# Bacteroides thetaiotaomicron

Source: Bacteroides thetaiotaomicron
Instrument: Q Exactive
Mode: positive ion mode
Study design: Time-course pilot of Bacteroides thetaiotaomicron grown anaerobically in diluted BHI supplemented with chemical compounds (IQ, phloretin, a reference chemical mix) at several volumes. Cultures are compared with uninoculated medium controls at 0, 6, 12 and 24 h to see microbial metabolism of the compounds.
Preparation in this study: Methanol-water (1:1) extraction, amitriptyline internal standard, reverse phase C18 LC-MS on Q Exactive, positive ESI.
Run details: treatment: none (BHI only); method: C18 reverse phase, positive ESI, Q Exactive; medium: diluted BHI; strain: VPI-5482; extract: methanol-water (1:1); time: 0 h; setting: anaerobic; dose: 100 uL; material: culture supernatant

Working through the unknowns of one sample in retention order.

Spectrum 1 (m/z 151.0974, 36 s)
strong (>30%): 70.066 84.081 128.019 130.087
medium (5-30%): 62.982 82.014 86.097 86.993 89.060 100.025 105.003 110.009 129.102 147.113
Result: Small ions: 89.060 C4H9O2+, 86.097 C5H12N+, 84.081 C5H10N+, 70.066 C4H8N+. Often a marker: 86.097 (leucine or isoleucine immonium), 84.081 (lysine or pipecolate immonium), 70.066 (proline immonium); isomers are possible.

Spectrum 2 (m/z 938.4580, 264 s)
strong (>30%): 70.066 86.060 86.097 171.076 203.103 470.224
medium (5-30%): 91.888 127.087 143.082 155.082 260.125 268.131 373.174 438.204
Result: Small ions: 171.076 C7H11N2O3+, 155.082 C7H11N2O2+, 143.082 C6H11N2O2+, 86.097 C5H12N+, 86.060 C4H8NO+, 70.066 C4H8N+. Often a marker: 86.097 (leucine or isoleucine immonium), 70.066 (proline immonium); isomers are possible.

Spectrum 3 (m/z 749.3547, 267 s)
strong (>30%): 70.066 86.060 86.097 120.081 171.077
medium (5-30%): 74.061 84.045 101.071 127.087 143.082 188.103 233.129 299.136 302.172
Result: Small ions: 171.077 C7H11N2O3+, 143.082 C6H11N2O2+, 127.087 C6H11N2O+, 120.081 C8H10N+, 101.071 C4H9N2O+, 86.097 C5H12N+, 86.060 C4H8NO+, 84.045 C4H6NO+, 74.061 C3H8NO+, 70.066 C4H8N+. Often a marker: 120.081 (phenylalanine immonium), 86.097 (leucine or isoleucine immonium), 84.045 (glutamate or glutamine fragment); isomers are possible.

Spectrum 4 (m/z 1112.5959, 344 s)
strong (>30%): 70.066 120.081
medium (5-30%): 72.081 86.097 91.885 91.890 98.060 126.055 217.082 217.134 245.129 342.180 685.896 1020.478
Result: Small ions: 126.055 C6H8NO2+, 120.081 C8H10N+, 98.060 C5H8NO+, 86.097 C5H12N+, 72.081 C4H10N+, 70.066 C4H8N+. Often a marker: 120.081 (phenylalanine immonium), 86.097 (leucine or isoleucine immonium), 70.066 (proline immonium); isomers are possible.

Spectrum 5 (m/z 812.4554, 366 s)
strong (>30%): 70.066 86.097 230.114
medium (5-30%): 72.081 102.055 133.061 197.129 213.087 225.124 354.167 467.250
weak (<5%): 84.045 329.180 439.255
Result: Small ions: 102.055 C4H8NO2+, 86.097 C5H12N+, 72.081 C4H10N+, 70.066 C4H8N+. Often a marker: 86.097 (leucine or isoleucine immonium), 70.066 (proline immonium); isomers are possible.

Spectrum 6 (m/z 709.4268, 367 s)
strong (>30%): 70.066 [C4H8N+] 72.081 [C4H10N+] 86.097 [C5H12N+] 127.087 [C6H11N2O+] 215.139 [C10H19N2O3+] 272.161
medium (5-30%): 155.082 [C7H11N2O2+] 181.098 [C9H13N2O2+] 209.092 [C10H13N2O3+] 229.154 [C11H21N2O3+] 280.166 [C14H22N3O3+] 393.250 421.247 478.269
Result: Tentative composition C33H57N8O9+. This ion alone may not settle the call.

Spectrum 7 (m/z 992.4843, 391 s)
strong (>30%): 70.066 [C4H8N+] 212.067 [C8H10N3O4+] 229.093 [C8H13N4O4+] 233.129 [C13H17N2O2+] 261.124 [C14H17N2O3+] 323.099 340.126 376.187
medium (5-30%): 116.071 [C5H10NO2+] 120.081 [C8H10N+] 136.076 [C8H10NO+] 195.040 [C8H7N2O4+] 279.136 [C15H15N6+] 487.194
Result: Tentative composition C47H66N11O13+.

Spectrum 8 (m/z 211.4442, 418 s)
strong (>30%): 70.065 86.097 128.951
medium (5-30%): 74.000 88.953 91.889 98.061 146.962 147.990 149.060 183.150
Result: No confident match or formula.

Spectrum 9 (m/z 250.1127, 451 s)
strong (>30%): 182.050 [C6H8N5S+ loss of C5H8] 250.112 [C11H16N5S+ (precursor)]
medium (5-30%): 69.070 [C5H9+ loss of C6H7N5S] 120.081 [C8H10N+ loss of C3H6N4S] 166.086 194.050 [C7H8N5S+ loss of C4H8] 208.945
weak (<5%): 91.885 91.890 98.013 134.046 193.923 203.938 226.955
Result: [M+H]+ of C11H15N5S; best candidate, uncertain: N-(3-methylbut-2-enyl)-2-methylsulfanyl-7H-purin-6-amine, CSc1nc(NCC=C(C)C)c2[nH]cnc2n1.
Candidates for C11H15N5S [M+H]+, with the chance of each: N-(3-methylbut-2-enyl)-2-methylsulfanyl-7H-purin-6-amine, CSc1nc(NCC=C(C)C)c2[nH]cnc2n1, p=0.58 | not listed, p=0.42

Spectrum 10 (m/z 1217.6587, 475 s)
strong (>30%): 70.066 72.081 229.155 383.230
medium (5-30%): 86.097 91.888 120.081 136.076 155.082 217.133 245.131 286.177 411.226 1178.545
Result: Small ions: 155.082 C7H11N2O2+, 136.076 C8H10NO+, 120.081 C8H10N+, 86.097 C5H12N+, 72.081 C4H10N+, 70.066 C4H8N+. Often a marker: 86.097 (leucine or isoleucine immonium), 70.066 (proline immonium); isomers are possible.

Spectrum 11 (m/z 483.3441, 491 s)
strong (>30%): 76.040 [C2H6NO2+] 319.241 337.253 [C24H33O+ loss of C2H14N2O5] 412.286 [C26H38NO3+ loss of H9NO3] 430.296 [C26H40NO4+ loss of 2 H2O + NH3]
medium (5-30%): 147.117 [C11H15+] 158.081 [C7H12NO3+] 159.117 [C12H15+] 161.132 [C12H17+] 173.133 [C13H17+] 199.148 [C15H19+] 209.133 [C16H17+] 355.263 [C24H35O2+ loss of C2H12N2O4] 448.309
Result: Likely formula C26H43NO6 ([M+NH4]+, ion C26H47N2O6+). Likely class: Steroids and steroid derivatives.
Candidates for C26H43NO6 [M+NH4]+, with the chance of each: glycohyocholic acid, CC(CCC(=O)NCC(=O)O)C1CCC2C3C(O)C(O)C4CC(O)CCC4(C)C3CCC12C, p=0.27 | CC(CCC(=O)NCC(=O)O)C1CCC2C3(O)CCC4CC(O)CCC4(C)C3CC(O)C12C, p=0.03 | CC(CCC(=O)NCC(=O)O)C1CCC2C3CC(O)C4(O)CC(O)CCC4(C)C3CCC12C, p=0.03 | not listed, p=0.67
